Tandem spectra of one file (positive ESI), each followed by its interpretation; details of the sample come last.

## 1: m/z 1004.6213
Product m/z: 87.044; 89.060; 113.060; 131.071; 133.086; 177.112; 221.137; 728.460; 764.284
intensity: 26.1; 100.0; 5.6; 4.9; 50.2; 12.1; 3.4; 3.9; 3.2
Fragment formulas: 177.112 C8H17O4+, 113.060 C6H9O2+, 89.060 C4H9O2+, 87.044 C4H7O2+. [M+NH4]+ of C44H90O23, probably OCCOCCOCCOCCOCCOCCOCCOCCOCCOCCOCCOCCOCCOCCOCCOCCOCCOCCOCCOCCOCCOCCO. Likely class: Organooxygen compounds. RT = 5.6 min.
Chance of each structure for C44H90O23 [M+NH4]+: OCCOCCOCCOCCOCCOCCOCCOCCOCCOCCOCCOCCOCCOCCOCCOCCOCCOCCOCCOCCOCCOCCO 0.75; not listed 0.25

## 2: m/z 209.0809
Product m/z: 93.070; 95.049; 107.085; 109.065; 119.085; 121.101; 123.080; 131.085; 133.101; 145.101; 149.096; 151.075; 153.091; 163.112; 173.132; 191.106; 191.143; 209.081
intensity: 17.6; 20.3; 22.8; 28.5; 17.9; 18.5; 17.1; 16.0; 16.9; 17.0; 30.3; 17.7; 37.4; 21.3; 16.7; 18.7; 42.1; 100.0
Losses from the precursor: C3H2O3 to 123.080. Main product ions: 153.091 C9H13O2+, 109.065 C7H9O+, 107.085 C8H11+. Composition C11H13O4+; not identified further. RT = 5.7 min

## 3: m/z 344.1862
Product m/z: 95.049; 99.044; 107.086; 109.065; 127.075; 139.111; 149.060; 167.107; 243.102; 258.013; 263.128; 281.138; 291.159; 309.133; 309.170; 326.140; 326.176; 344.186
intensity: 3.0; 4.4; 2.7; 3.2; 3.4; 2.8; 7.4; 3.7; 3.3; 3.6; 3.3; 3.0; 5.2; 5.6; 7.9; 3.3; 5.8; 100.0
Losses from the precursor: H2O to 326.176. Best ion formula, uncertain: C20H26NO4+. Another ion of the same compound would help confirm this. RT = 5.7 min

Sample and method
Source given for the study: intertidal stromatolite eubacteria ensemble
MS platform: Q Exactive
Study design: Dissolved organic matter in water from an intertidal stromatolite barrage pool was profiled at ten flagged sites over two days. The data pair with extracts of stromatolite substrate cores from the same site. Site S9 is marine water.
Material: pool water (dissolved organic matter)
Method: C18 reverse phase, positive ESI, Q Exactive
Setting: stromatolite barrage pool
Site: S3
Title: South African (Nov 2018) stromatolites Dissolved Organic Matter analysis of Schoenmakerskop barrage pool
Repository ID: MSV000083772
